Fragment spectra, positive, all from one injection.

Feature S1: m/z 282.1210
• 150.077 9999 C6H8N5+
• 164.034 3584 C8H6NO3+
• 208.022 2290 C7H4N4O4+•
• 135.043 1800
• 192.028 1661 C9H6NO4+ (loss of C2H10N4)
• 151.039 1294 C8H7O3+
• 206.085 1189
• 164.979 1136
• 97.104 1119
• 102.968 1084
• 151.080 1084
• 162.052 1084 C4H8N3O4+
• 124.061 1066
• 113.060 1049 C6H9O2+
• 154.996 1031 C4HN3O4+•
• 134.097 997 C9H12N+
• 150.041 997 C5H4N5O+
• 176.063 926
• 109.100 909
• 183.882 909
• 149.136 892
• 152.051 892
Call: Best ion formula, uncertain: C11H16N5O4+. This scan alone may not settle the call. Estimated probability 0.72. It comes off at 1.5 min.

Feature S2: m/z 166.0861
• 103.054 9999 C8H7+ (loss of CH5NO2)
• 120.081 7221 C8H10N+ phenylalanine immonium
• 77.042 1637
• 121.081 1506
• 80.051 1360
• 79.055 1257 C6H7+ (loss of C3H5NO2)
• 91.054 1257 C7H7+ benzyl/tropylium
• 93.066 1125
• 104.055 1023
• 160.964 994
• 118.064 862 C8H8N+ (loss of CH4O2)
• 105.071 818
• 124.085 775
• 119.072 731
• 149.044 629
• 92.052 614
• 102.047 599
• 134.063 570
• 107.051 526
• 93.090 468
• 107.056 453
• 100.041 438
Call: [M+H]+ of C9H11NO2, probably Phenylalanine, NC(Cc1ccccc1)C(=O)O. This scan alone may not settle the call. Estimated probability 0.73. It comes off at 1.5 min.
Chance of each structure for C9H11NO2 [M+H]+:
Phenylalanine, NC(Cc1ccccc1)C(=O)O 0.73
2-amino-2-cyclohepta-2,4,6-trien-1-ylacetic acid, NC(C(=O)O)C1C=CC=CC=C1 0.06
something else 0.21

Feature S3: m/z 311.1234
• 136.075 9999 C8H10NO+ tyrosine immonium
• 123.044 7240 C7H7O2+
• 147.046 5605
• 165.056 4543
• 119.050 4160
• 202.086 2837 C12H12NO2+
• 91.055 2276 C7H7+ benzyl/tropylium
• 95.049 1847 C6H7O+
• 182.078 1791
• 248.088 1614
• 132.080 1157 C9H10N+
• 109.064 1100 C7H9O+
• 120.054 1045
• 130.049 1045
• 148.049 951
• 247.105 923
• 124.045 784
• 203.092 690
• 95.083 644
• 84.045 634 C4H6NO+
• 103.058 634
• 138.087 597
Call: [M+H]+ of C14H18N2O6, probably Glutamyltyrosine, NC(CCC(=O)NC(Cc1ccc(O)cc1)C(=O)O)C(=O)O. Likely class: Carboxylic acids and derivatives. Estimated probability 0.79. It comes off at 2.2 min.
Chance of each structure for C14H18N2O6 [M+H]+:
Glutamyltyrosine, NC(CCC(=O)NC(Cc1ccc(O)cc1)C(=O)O)C(=O)O 0.79
something else 0.21

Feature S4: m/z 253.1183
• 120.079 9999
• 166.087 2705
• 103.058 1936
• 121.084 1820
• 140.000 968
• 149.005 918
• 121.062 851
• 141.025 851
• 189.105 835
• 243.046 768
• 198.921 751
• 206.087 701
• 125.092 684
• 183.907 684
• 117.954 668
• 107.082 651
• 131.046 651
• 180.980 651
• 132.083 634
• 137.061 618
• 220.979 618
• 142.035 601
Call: Ion C12H17N2O4+, likely [M+H]+ of C12H16N2O4; structure open. It comes off at 2.3 min.

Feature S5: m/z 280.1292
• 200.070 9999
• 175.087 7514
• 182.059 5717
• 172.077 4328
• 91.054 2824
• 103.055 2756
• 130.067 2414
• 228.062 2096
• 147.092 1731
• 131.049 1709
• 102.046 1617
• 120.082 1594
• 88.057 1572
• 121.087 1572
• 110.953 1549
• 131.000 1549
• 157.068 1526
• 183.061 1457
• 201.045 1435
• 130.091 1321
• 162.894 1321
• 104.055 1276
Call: Composition C13H18N3O4+; not identified further. This scan alone may not settle the call. It comes off at 2.5 min.

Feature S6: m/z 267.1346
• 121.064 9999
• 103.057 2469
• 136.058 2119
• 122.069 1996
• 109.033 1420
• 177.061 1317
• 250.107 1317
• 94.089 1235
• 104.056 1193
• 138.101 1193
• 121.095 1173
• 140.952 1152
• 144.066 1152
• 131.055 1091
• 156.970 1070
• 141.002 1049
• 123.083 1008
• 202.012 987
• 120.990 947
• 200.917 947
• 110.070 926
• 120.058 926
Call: Best ion formula, uncertain: C13H19N2O4+. Much of the strong signal is not assigned to this ion. It comes off at 2.6 min.

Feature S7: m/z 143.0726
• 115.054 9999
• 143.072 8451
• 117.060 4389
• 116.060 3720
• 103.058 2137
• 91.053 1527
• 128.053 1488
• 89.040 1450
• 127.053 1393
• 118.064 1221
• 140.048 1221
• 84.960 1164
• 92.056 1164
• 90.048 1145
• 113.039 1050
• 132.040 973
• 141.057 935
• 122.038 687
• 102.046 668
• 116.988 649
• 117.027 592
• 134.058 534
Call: Neutral losses: 3 H2O to 89.040. Small ions: 115.054 C9H7+, 113.039 C9H5+. It comes off at 2.8 min.

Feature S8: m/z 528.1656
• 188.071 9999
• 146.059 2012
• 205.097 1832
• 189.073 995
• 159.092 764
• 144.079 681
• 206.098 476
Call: Candidate ion formulas, none certain: C22H30N3O10S+ (86% of fragment height). It comes off at 3.0 min.

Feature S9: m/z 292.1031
• 192.065 9999 C10H10NO3+
• 136.075 4216 C8H10NO+
• 200.091 2771 C9H14NO4+ (loss of C2H4O4)
• 150.019 2651 C7H4NO3+
• 188.070 2289
• 146.059 2192 C9H8NO+
• 138.018 2024 C6H4NO3+
• 183.005 1976
• 210.076 1952 C10H12NO4+ (loss of CH6O4)
• 83.001 1855 C3HNO2+•
• 156.027 1855
• 169.080 1831
• 197.072 1783
• 92.947 1734
• 161.070 1734
• 182.080 1518 C9H12NO3+
• 164.071 1470 C9H10NO2+
• 193.068 1470
• 194.069 1373
• 144.084 1301
• 168.065 1229 C8H10NO3+
• 115.982 1205
Call: Ion C11H18NO8+, likely [M+H]+ of C11H17NO8; structure open. Likely class: Carboxylic acids and derivatives. This scan alone may not settle the call. Estimated probability 0.93. It comes off at 3.0 min.
Chance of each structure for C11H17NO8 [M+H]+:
CC(C)C(NC(=O)CC(O)(CC(=O)O)C(=O)O)C(=O)O (in silico) 0.09
CC(C)C(NC(=O)C(O)(CC(=O)O)CC(=O)O)C(=O)O (in silico) 0.07
something else 0.84

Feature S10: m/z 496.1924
• 188.071 9999 C11H10NO2+
• 146.060 2120 C9H8NO+
• 205.096 1693 C11H13N2O2+
• 189.075 962
• 159.093 828
• 144.081 779 C10H10N+
• 206.103 541 C8H16NO5+
• 159.122 469
Call: Ion C22H30N3O10+, likely [M+H]+ of C22H29N3O10; structure open. Likely class: Carboxylic acids and derivatives. Estimated probability 0.84. It comes off at 3.0 min.

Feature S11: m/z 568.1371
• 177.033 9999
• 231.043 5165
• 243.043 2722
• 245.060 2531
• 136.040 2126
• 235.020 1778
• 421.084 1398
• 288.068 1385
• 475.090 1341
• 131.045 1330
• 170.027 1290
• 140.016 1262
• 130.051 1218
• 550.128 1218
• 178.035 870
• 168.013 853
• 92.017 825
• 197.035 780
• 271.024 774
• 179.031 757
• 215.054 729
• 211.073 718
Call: Candidate ion formulas, none certain: C24H24F2N3O11+ (96% of fragment height); C21H25F3N3O12+ (96% of fragment height). Neutral losses: H2O to 550.128. It comes off at 3.2 min.

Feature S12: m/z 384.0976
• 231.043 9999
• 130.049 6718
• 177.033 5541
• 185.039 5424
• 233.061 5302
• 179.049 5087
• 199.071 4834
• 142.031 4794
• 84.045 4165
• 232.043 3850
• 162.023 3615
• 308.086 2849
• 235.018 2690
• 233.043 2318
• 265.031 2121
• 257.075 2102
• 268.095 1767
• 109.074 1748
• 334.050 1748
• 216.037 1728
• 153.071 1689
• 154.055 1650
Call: Unassigned. It comes off at 3.4 min.

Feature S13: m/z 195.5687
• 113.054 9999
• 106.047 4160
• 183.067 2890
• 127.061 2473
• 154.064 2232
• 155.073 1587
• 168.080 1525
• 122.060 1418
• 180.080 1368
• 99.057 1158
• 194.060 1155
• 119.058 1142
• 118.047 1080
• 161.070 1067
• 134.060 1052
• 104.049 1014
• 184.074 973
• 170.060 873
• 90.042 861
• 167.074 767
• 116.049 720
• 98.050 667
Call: Not annotated. It comes off at 3.4 min.

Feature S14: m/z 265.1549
• 145.028 9999 C9H5O2+
• 177.054 7743 C10H9O3+ feruloyl acylium
• 117.033 4367 C8H5O+
• 149.058 3723
• 163.038 1193
• 146.033 1062
• 123.050 991
• 137.023 978 C7H5O3+
• 164.047 823
• 203.031 776
• 164.089 763
• 178.056 704
• 206.080 680 C11H12NO3+ (loss of C3H9N)
• 91.051 656 C2H7N2O2+
• 131.084 656
• 208.969 644
• 134.038 632
• 181.086 632 C10H13O3+ (loss of C4H8N2)
• 107.045 573 C2H7N2O3+
• 156.062 573
• 197.007 573
• 131.978 549
Call: [M+H]+ of C14H20N2O3, probably Feruloylputrescine, COc1cc(C=CC(=O)NCCCCN)ccc1O. Estimated probability 0.89. It comes off at 3.7 min.
Chance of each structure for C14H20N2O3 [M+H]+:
Feruloylputrescine, COc1cc(C=CC(=O)NCCCCN)ccc1O 0.89
something else 0.11

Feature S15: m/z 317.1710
• 190.122 9999 C12H16NO+
• 236.128 5146 C13H18NO3+ (loss of CH7NO3)
• 135.082 3598
• 130.051 3191 C5H8NO3+
• 114.054 3008 C5H8NO2+
• 208.133 2693 C12H18NO2+
• 96.045 2481 C5H6NO+
• 153.092 2158
• 142.048 1974
• 226.143 1642 C12H20NO3+ (loss of C2H5NO3)
• 120.083 1512
• 254.137 1208 C13H20NO4+ (loss of CH5NO2)
• 218.118 1190 C13H16NO2+ (loss of CH9NO4)
• 136.079 1172
• 125.093 959
• 85.029 876 C4H5O2+
• 129.103 858 C6H13N2O+
• 180.134 858
• 162.128 793 C11H16N+
• 140.074 784
• 124.039 775 C6H6NO2+
• 188.139 756
Call: Best ion formula, uncertain: C14H25N2O6+. Estimated probability 0.54. It comes off at 3.8 min.

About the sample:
Sample origin: Solanum tuberosum
Acquired on: maXis Impact
Run details: strain: Russet Burbank; material: potato tuber; flesh color: White; method: C18 reversed-phase, positive polarity, maXis Impact; treatment: raw (unprocessed)
Dataset: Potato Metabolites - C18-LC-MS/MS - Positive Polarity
